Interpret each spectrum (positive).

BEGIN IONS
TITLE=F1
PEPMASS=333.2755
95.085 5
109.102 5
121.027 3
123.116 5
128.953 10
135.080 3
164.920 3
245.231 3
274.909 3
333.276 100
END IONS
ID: Ion formula probably C20H38NaO2+. This ion alone may not settle the call. Retention time: 1675 s.

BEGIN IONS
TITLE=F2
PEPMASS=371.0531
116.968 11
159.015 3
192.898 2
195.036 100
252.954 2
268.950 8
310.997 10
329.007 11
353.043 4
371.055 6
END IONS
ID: Likely metal adduct ion. Retention time: 1682 s.

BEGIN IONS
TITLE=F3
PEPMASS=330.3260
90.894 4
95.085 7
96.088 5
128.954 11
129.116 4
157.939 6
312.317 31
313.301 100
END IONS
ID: Neutral losses: NH3 to 313.301, H2O to 312.317. Fragments with one fitting formula: 95.085 C7H11+. Retention time: 1693 s.

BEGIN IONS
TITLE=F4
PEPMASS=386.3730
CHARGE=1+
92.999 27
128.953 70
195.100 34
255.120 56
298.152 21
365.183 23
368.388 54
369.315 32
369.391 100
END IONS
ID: Ion formula probably C22H48N3O2+. A better scan would help confirm this. Retention time: 1700 s.

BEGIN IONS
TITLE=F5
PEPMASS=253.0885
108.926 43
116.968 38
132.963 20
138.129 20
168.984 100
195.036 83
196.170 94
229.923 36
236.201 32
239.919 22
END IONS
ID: Unknown. Retention time: 1704 s.

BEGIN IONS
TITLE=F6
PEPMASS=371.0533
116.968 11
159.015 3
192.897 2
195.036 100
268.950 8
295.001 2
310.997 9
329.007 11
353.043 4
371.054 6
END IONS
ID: Likely metal adduct ion. Retention time: 1743 s.

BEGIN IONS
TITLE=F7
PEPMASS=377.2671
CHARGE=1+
95.085 37 C7H11+
109.101 33 C8H13+
121.101 16 C9H13+
123.117 25 C9H15+
128.953 46
149.023 100 C8H5O3+
292.202 20
293.186 37
302.185 42
303.191 20
END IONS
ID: Ion formula probably C23H37O4+. Retention time: 1745 s.

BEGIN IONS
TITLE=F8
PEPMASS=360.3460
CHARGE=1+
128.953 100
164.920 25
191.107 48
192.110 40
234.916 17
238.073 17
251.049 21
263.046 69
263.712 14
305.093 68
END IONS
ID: Ion formula probably C21H46NO3+. A better scan would help confirm this. Retention time: 1772 s.

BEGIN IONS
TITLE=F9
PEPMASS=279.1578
95.085 32 C7H11+ loss of C9H12O4
109.101 25 C8H13+ loss of C8H10O4
121.102 14 C9H13+ loss of C7H10O4
123.117 19 C9H15+ loss of C7H8O4
132.130 13
135.117 23 C10H15+ loss of C6H8O4
149.023 100 C8H5O3+ loss of C8H18O
201.047 20
261.220 31
261.259 33
END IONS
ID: C16H23O4+; most likely C16H22O4 as [M+H]+. No structure assigned. Class: Benzene and substituted derivatives. Retention time: 1790 s.
Chance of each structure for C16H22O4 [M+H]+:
  Dibutyl phthalate, CCCCOC(=O)c1ccccc1C(=O)OCCCC (0.09)
  Octyl hydrogen phthalate, CCCCCCCCOC(=O)c1ccccc1C(=O)O (0.03)
  Diisobutyl phthalate, CC(C)COC(=O)c1ccccc1C(=O)OCC(C)C (0.03)
  none of these (0.85)

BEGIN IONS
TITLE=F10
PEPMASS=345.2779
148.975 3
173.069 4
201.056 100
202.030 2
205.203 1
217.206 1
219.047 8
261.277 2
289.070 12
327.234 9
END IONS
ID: The ion is C23H37O2+. A better scan would help confirm this. Some main peaks are unassigned, so the spectrum may be mixed. Retention time: 1800 s.

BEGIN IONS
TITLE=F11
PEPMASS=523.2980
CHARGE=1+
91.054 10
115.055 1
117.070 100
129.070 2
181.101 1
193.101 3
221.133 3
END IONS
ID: Candidate ion formulas, none certain: C39H39O+ (100% of fragment height); C27H43N2O8+ (100% of fragment height). If right, neutral C39H38O, [M+H]+. Under C39H39O+: assigned ions: 117.070 C9H9+, 91.054 C7H7+. Retention time: 1801 s.

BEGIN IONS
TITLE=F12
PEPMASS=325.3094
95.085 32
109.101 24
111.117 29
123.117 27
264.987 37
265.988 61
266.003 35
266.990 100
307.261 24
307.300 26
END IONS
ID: Ion formula probably C21H41O2+. Retention time: 1810 s.

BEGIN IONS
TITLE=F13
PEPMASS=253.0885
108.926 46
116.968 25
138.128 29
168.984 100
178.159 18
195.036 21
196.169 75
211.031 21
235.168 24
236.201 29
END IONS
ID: Unassigned. Retention time: 1835 s.

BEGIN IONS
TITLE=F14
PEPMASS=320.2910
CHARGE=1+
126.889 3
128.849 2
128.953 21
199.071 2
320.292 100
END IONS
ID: Ion formula probably C19H39NNaO+. This ion alone may not settle the call. Retention time: 1842 s.

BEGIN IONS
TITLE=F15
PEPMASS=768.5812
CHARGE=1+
146.982 2
171.137 3
184.073 22 C9H12O4+•
199.169 95 C12H23O2+
227.201 100 C14H27O2+
255.232 4
465.234 2
670.474 4
709.530 1
768.573 7
END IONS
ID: Likely CCCCCCCCCCCC(=O)OCCOCCOCCOCCOCCOCCOCCOCCOCCOC(=O)CCCCCCCCC or a close isomer (C40H78O12, [M+NH4]+). Class: Glycerolipids. Retention time: 1844 s.
Chance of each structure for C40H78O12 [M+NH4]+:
  CCCCCCCCCCCC(=O)OCCOCCOCCOCCOCCOCCOCCOCCOCCOC(=O)CCCCCCCCC (0.78)
  none of these (0.22)

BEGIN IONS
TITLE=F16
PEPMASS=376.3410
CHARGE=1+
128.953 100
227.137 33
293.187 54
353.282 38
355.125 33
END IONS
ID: Ion formula probably C21H46NO4+. A better scan would help confirm this. Retention time: 1847 s.

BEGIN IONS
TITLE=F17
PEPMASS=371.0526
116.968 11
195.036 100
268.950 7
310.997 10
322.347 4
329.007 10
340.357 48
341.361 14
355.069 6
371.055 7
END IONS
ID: Likely metal adduct ion. A better scan would help confirm this. Retention time: 1858 s.

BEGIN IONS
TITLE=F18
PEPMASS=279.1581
95.086 20 C7H11+ loss of C9H12O4
109.101 21 C8H13+ loss of C8H10O4
123.116 13 C9H15+ loss of C7H8O4
137.095 16 C9H13O+ loss of C7H10O3
149.023 100 C8H5O3+ loss of C8H18O
151.149 14
255.259 14
261.222 23
262.223 15
274.073 11
END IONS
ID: C16H23O4+; most likely C16H22O4 as [M+H]+. No structure assigned. Class: Benzene and substituted derivatives. A better scan would help confirm this. Retention time: 1866 s.
Chance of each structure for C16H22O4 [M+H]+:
  Dibutyl phthalate, CCCCOC(=O)c1ccccc1C(=O)OCCCC (0.18)
  Diisobutyl phthalate, CC(C)COC(=O)c1ccccc1C(=O)OCC(C)C (0.10)
  MEHP, CCCCC(CC)COC(=O)c1ccccc1C(=O)O (0.05)
  Octyl hydrogen phthalate, CCCCCCCCOC(=O)c1ccccc1C(=O)O (0.04)
  none of these (0.63)

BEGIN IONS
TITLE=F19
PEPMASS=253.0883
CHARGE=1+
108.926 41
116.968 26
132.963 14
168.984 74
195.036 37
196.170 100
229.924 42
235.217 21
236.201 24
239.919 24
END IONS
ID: Unassigned. Retention time: 1892 s.

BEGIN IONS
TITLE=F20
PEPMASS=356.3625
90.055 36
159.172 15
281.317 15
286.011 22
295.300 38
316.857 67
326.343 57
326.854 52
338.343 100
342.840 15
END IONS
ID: Fragments with one fitting formula: 90.055 C3H8NO2+. Retention time: 1912 s.

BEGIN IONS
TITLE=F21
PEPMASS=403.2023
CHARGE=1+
100.112 1
146.117 5
197.036 8 C9H10O3P+
283.263 6
284.267 1
291.078 37 C15H16O4P+ loss of C8H16
329.132 1
347.141 100 C19H24O4P+ loss of C4H8
403.203 85 C23H32O4P+ precursor
END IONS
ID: Ion formula probably C23H32O4P+. Retention time: 1918 s.
Chance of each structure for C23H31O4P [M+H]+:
  Cc1cc2c(c(C(C)(C)C)c1)OP(=O)(O)Oc1c(cc(C)cc1C(C)(C)C)C2 (0.27)
  none of these (0.73)

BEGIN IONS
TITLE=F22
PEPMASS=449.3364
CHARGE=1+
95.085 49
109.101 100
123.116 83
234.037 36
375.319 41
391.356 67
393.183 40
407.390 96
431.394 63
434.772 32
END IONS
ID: Ion formula probably C26H45N2O4+. Retention time: 1921 s.

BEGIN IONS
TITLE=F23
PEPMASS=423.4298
98.096 4 C6H12N+
99.091 46 C5H11N2+
123.117 9 C9H15+
140.143 40 C9H18N+
155.154 9 C9H19N2+
183.149 2 C10H19N2O+
350.342 4 C23H44NO+ loss of C4H11N
375.323 3
405.373 3
423.431 100 C27H55N2O+ precursor
END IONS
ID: Tentatively N-(2,2,6,6-tetramethylpiperidin-4-yl)octadecanamide, CCCCCCCCCCCCCCCCCC(=O)NC1CC(C)(C)NC(C)(C)C1 or a related isomer (C27H54N2O, [M+H]+). Retention time: 1926 s.
Chance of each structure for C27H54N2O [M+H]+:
  N-(2,2,6,6-tetramethylpiperidin-4-yl)octadecanamide, CCCCCCCCCCCCCCCCCC(=O)NC1CC(C)(C)NC(C)(C)C1 (0.65)
  none of these (0.35)

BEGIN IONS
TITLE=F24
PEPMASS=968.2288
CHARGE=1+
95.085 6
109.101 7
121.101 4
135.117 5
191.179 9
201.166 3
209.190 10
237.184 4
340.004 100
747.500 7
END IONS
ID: Fragments with one fitting formula: 109.101 C8H13+, 95.085 C7H11+. Retention time: 1927 s.

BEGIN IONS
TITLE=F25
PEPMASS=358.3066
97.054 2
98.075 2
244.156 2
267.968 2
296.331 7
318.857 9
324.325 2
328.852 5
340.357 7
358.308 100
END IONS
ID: The ion is C22H41NNaO+. This ion alone may not settle the call. Retention time: 1936 s.

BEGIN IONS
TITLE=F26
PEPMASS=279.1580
109.100 11 C8H13+ loss of C8H10O4
123.116 11
149.023 100 C8H5O3+ loss of C8H18O
163.113 9 C11H15O+ loss of C5H8O3
165.989 8
261.224 16
END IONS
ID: C16H23O4+; most likely C16H22O4 as [M+H]+. No structure assigned. Class: Benzene and substituted derivatives. A better scan would help confirm this. Retention time: 1943 s.
Chance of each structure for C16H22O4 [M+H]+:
  Dibutyl phthalate, CCCCOC(=O)c1ccccc1C(=O)OCCCC (0.30)
  Diisobutyl phthalate, CC(C)COC(=O)c1ccccc1C(=O)OCC(C)C (0.05)
  none of these (0.65)

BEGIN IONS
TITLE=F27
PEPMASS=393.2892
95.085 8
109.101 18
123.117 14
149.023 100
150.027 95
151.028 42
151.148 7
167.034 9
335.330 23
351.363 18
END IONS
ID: Fragments with one fitting formula: 151.148 C11H19+, 123.117 C9H15+, 109.101 C8H13+, 95.085 C7H11+. Retention time: 1950 s.

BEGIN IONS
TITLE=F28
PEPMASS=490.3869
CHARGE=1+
99.056 2
100.112 100 C6H14N+
128.954 4
191.912 2
212.765 2
223.978 3
255.003 2
427.315 2
442.406 2
490.385 16 C30H52NO4+ precursor
END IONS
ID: Ion formula probably C30H52NO4+. Retention time: 1952 s.

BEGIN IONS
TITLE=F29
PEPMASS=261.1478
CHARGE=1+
92.996 18
113.080 18
116.942 16
135.080 100 C9H11O+ loss of C7H10O2
149.133 22 C11H17+ loss of C5H4O3
240.107 17
243.210 39
END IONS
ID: Ion formula probably C16H21O3+. Retention time: 1959 s.
Chance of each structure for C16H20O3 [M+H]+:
  COc1ccc(CC2(C)C(=O)CCCC2=O)cc1C (0.11)
  none of these (0.89)

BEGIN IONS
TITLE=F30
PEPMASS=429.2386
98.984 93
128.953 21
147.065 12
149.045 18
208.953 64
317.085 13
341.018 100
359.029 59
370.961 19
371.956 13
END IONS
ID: Likely siloxane background ion. Retention time: 1973 s.

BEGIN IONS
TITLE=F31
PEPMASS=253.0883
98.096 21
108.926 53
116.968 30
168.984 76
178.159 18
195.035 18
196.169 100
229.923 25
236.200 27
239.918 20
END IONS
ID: Unknown. Retention time: 1980 s.

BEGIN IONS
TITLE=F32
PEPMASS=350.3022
112.076 31 C6H10NO+
128.954 23
149.136 9
206.977 15
208.102 9
247.296 9
255.891 8
320.292 100 C19H39NNaO+ loss of CH2O
322.348 33
337.332 10
END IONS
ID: Ion formula probably C20H41NNaO2+. This ion alone may not settle the call. Retention time: 1991 s.

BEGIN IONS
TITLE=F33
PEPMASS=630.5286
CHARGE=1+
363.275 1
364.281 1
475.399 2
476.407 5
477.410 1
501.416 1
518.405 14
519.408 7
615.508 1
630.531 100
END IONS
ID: Likely inorganic or metal-containing ion. A better scan would help confirm this. Retention time: 2003 s.

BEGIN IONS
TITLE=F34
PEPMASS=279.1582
95.084 20
107.085 16 C8H11+ loss of C8H12O4
109.102 19 C8H13+ loss of C8H10O4
135.118 20 C10H15+ loss of C6H8O4
137.097 19 C9H13O+ loss of C7H10O3
149.024 100 C8H5O3+ loss of C8H18O
201.046 35
219.214 13
255.905 13
261.220 17
END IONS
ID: C16H23O4+; most likely C16H22O4 as [M+H]+. No structure assigned. Class: Benzene and substituted derivatives. Retention time: 2016 s.
Chance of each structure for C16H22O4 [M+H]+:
  Dibutyl phthalate, CCCCOC(=O)c1ccccc1C(=O)OCCCC (0.09)
  Octyl hydrogen phthalate, CCCCCCCCOC(=O)c1ccccc1C(=O)O (0.04)
  Diisobutyl phthalate, CC(C)COC(=O)c1ccccc1C(=O)OCC(C)C (0.04)
  none of these (0.83)

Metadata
Organism or sample type: Homo sapiens
Mass spectrometer: LTQ Orbitrap Velos
Sample metadata: material: Calu-3 2B4 cells; time: 0 hours; method: lipidomics, positive mode; treatment: MERS-CoV expressing RFP infection
Study: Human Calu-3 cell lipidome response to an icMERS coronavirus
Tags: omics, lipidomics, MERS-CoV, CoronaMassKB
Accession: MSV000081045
